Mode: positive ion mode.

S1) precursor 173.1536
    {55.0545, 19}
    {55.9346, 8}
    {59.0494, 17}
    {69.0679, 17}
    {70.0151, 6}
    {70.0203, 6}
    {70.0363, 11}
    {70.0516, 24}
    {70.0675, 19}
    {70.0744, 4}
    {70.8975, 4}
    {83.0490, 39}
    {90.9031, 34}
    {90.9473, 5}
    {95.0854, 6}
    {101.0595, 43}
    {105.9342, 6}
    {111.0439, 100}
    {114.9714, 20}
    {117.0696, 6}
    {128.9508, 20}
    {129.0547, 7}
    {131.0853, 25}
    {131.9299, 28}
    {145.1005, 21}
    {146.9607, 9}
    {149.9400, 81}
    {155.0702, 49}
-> C10H21O2+; most likely C10H20O2 as [M+H]+. No structure assigned. Much of the strong signal is not assigned to this ion.

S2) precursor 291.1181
    {81.0336, 21} = C5H5O+
    {84.0443, 37} = C4H6NO+
    {85.0283, 13} = C4H5O2+
    {97.0284, 59} = C5H5O2+
    {114.0551, 11} = C5H8NO2+
    {126.0557, 9} = C6H8NO2+
    {130.0500, 81} = C5H8NO3+
    {133.0607, 13} = C4H9N2O3+
    {141.0025, 12} = C2H5O7+
    {142.0501, 11} = C6H8NO3+
    {148.0602, 14} = C5H10NO4+
    {176.9594, 12}
    {194.1180, 63}
    {194.9797, 100}
    {195.1031, 18}
    {195.1381, 16}
    {195.1745, 38}
    {196.0068, 12}
    {196.0931, 19}
    {204.9673, 10}
    {208.0602, 53} = C10H10NO4+ (loss of CH9NO3)
    {225.0865, 48} = C10H13N2O4+ (loss of CH6O3)
    {226.0721, 18}
    {273.1074, 63} = C11H17N2O6+ (loss of H2O)
    {274.0929, 11} = C11H16NO7+ (loss of NH3)
    {291.1222, 11}
-> Tentative composition C11H19N2O7+. Class: Carboxylic acids and derivatives. Confidence 0.55.

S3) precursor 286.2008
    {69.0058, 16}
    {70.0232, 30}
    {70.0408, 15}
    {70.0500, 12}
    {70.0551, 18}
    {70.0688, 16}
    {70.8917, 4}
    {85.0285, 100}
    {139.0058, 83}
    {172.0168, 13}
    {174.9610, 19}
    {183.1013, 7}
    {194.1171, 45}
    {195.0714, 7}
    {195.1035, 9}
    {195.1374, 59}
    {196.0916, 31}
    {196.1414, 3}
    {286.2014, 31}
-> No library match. Formula: undetermined. Neutral losses: C3H9NO2 to 195.1374. Small ions: 85.0285 C4H5O2+.

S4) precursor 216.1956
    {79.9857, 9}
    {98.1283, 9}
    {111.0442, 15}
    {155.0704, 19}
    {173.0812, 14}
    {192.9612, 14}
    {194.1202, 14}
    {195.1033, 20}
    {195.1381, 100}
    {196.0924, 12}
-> Tentative composition C12H26NO2+. Much of the strong signal is not assigned to this ion.

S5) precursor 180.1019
    {69.9006, 6}
    {70.0484, 100}
    {70.0661, 68} = C4H8N+
    {71.0491, 11}
    {74.0389, 6}
    {81.0335, 81} = C5H5O+ (loss of C5H9NO)
    {98.0011, 6}
    {111.9227, 6}
    {115.8446, 6}
    {121.0654, 7} = C8H9O+ (loss of C2H5NO)
    {121.1011, 21} = C9H13+ (loss of CHNO2)
    {123.0798, 15} = C8H11O+ (loss of C2H3NO)
    {124.0394, 36} = C6H6NO2+ (loss of C4H8)
    {134.1036, 7}
    {141.1654, 7}
    {174.9844, 26}
    {175.0280, 15}
-> C10H14NO2+; most likely C10H13NO2 as [M+H]+. No structure assigned. Confidence 0.80.
Chance of each structure for C10H13NO2 [M+H]+: 0.39 C#CCOC(=O)C1=CCCN(C)C1; 0.61 other

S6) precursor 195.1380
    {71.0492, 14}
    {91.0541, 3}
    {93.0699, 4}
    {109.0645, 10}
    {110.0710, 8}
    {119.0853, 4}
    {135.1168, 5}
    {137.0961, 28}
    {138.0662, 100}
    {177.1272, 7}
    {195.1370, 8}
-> Ion formula C12H19O2+; adduct and structure open.

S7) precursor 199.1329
    {55.0545, 9} = C4H7+
    {69.0698, 49} = C5H9+
    {71.0492, 100} = C4H7O+
    {74.0965, 57}
    {79.0538, 10} = C6H7+
    {81.0697, 24} = C6H9+
    {83.0852, 14} = C6H11+
    {93.0696, 33} = C7H9+
    {95.0489, 14} = C6H7O+
    {95.0851, 9} = C7H11+
    {100.0754, 9}
    {107.0857, 10} = C8H11+ (loss of C3H8O3)
    {111.1163, 10} = C8H15+ (loss of C3H4O3)
    {114.9711, 32}
    {119.0853, 14} = C9H11+ (loss of C2H8O3)
    {121.1013, 44} = C9H13+ (loss of C2H6O3)
    {128.9507, 25}
    {135.1172, 25} = C10H15+ (loss of CH2O2 + H2O)
    {135.9452, 9}
    {143.0850, 10}
    {145.1010, 9} = C11H13+ (loss of 3 H2O)
    {153.9560, 8}
    {157.1006, 11}
    {163.1111, 44} = C11H15O+ (loss of 2 H2O)
    {181.1220, 36} = C11H17O2+ (loss of H2O)
    {194.1170, 9}
    {195.1038, 11}
    {199.1316, 8} = C11H19O3+ (precursor)
-> C11H19O3+; most likely C11H18O3 as [M+H]+. No structure assigned. Confidence 0.75.

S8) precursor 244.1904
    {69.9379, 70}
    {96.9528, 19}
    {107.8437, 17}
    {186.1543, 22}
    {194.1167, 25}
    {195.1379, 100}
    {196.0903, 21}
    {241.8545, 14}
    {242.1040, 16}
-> [M+NH4]+ of C13H22O3; best candidate, uncertain: Methyl dihydrojasmonate, CCCCCC1C(=O)CCC1CC(=O)OC. Much of the strong signal is not assigned to this ion.

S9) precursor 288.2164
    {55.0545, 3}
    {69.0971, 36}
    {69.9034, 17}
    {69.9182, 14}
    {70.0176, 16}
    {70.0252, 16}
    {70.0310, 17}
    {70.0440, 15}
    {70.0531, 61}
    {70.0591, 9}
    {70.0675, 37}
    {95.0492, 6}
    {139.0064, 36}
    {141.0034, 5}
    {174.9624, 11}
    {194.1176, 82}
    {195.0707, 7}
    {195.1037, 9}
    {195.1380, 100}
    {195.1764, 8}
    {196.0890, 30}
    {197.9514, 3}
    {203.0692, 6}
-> Tentative composition C15H30NO4+. Much of the strong signal is not assigned to this ion.

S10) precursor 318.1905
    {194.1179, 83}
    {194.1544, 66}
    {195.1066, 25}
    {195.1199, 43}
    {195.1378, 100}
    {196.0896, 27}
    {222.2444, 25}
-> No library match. Ranked ion formulas (unconfirmed): C15H28NO6+, score 0.17.

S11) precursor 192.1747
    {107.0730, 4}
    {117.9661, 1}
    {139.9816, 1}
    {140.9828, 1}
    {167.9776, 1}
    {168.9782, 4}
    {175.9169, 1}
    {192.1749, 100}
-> Tentative composition C13H22N+.

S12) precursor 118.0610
    {56.9698, 16}
    {58.0655, 4}
    {70.0953, 82}
    {72.0557, 100}
    {72.0810, 8}
    {72.9372, 5}
    {73.0396, 25} = C2H5N2O+ (loss of CH3NO)
    {76.0395, 91} = C2H6NO2+ (loss of CH2N2)
    {91.0544, 22}
    {100.1121, 8}
    {101.0344, 71} = C3H5N2O2+ (loss of NH3)
    {101.0480, 12}
    {108.8734, 14}
    {118.0608, 85} = C3H8N3O2+ (precursor)
-> C3H8N3O2+; most likely C3H7N3O2 as [M+H]+. No structure assigned. This spectrum alone may not be enough to confirm it. Confidence 0.70.

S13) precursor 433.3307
    {68.9841, 46}
    {69.0309, 91}
    {70.0596, 18}
    {81.0699, 24} = C6H9+
    {93.0702, 12} = C7H9+
    {95.0856, 26} = C7H11+
    {105.0703, 9} = C8H9+
    {107.0857, 22} = C8H11+
    {109.1013, 17} = C8H13+
    {119.0856, 18} = C9H11+
    {121.1012, 20} = C9H13+
    {133.1013, 15} = C10H13+
    {135.1172, 13} = C10H15+
    {145.1010, 36} = C11H13+
    {147.1168, 20} = C11H15+
    {157.1009, 11} = C12H13+
    {159.1165, 16} = C12H15+
    {171.1168, 10} = C13H15+
    {187.1477, 14} = C14H19+
    {194.1183, 11}
    {195.1371, 19} = C12H19O2+
    {213.1640, 15} = C16H21+
    {253.1951, 42}
    {255.2100, 10} = C19H27+
    {379.2970, 13}
    {397.3090, 63} = C27H41O2+ (loss of 2 H2O)
    {415.3214, 100} = C27H43O3+ (loss of H2O)
    {433.3306, 90} = C27H45O4+ (precursor)
-> Tentatively Scymnol, CC(CCC(O)C(CO)CO)C1CCC2C3C(O)CC4CC(O)CCC4(C)C3CC(O)C12C or a related isomer (C27H48O6, [M+H-2H2O]+). Class: Steroids and steroid derivatives. Confidence 0.50.

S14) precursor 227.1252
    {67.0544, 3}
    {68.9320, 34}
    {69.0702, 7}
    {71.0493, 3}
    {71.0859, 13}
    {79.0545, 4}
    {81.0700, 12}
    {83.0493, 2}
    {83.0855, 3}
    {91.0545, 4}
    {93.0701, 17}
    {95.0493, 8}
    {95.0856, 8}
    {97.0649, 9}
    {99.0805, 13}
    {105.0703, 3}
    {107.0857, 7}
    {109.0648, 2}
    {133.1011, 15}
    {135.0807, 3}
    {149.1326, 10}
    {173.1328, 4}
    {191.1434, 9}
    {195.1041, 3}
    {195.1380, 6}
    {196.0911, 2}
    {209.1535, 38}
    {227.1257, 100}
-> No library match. Formula: undetermined. Small ions: 99.0805 C6H11O+, 83.0855 C6H11+, 71.0859 C5H11+, 71.0493 C4H7O+, 69.0702 C5H9+.

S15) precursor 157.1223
    {53.9394, 26}
    {55.0546, 28} = C4H7+
    {69.0700, 100} = C5H9+ (loss of C4H8O2)
    {69.9855, 42}
    {74.9376, 13}
    {78.9971, 8}
    {81.0700, 44} = C6H9+ (loss of C3H8O2)
    {93.0699, 35} = C7H9+ (loss of C2H8O2)
    {95.0855, 30} = C7H11+ (loss of C2H6O2)
    {97.0648, 10} = C6H9O+ (loss of C3H8O)
    {97.1011, 58} = C7H13+ (loss of C2H4O2)
    {106.9918, 33}
    {111.1168, 7} = C8H15+ (loss of CH2O2)
    {112.9756, 13}
    {115.9641, 13}
    {121.1013, 27} = C9H13+ (loss of 2 H2O)
    {125.0024, 41}
    {126.9554, 14}
    {132.9014, 8}
    {139.1120, 33} = C9H15O+ (loss of H2O)
    {147.0298, 7}
-> C9H17O2+; most likely C9H16O2 as [M+H]+. No structure assigned. Confidence 0.89.
Chance of each structure for C9H16O2 [M+H]+: 0.28 Delta-nonalactone, CCCCC1CCCC(=O)O1; 0.14 -Nonanolactone, CCCCCC1CCC(=O)O1; 0.05 3-Methyl-4-octanolide, CCCCC1OC(=O)CC1C; 0.03 4-Hydroxynonenal, CCCCCC(O)C=CC=O; 0.50 other
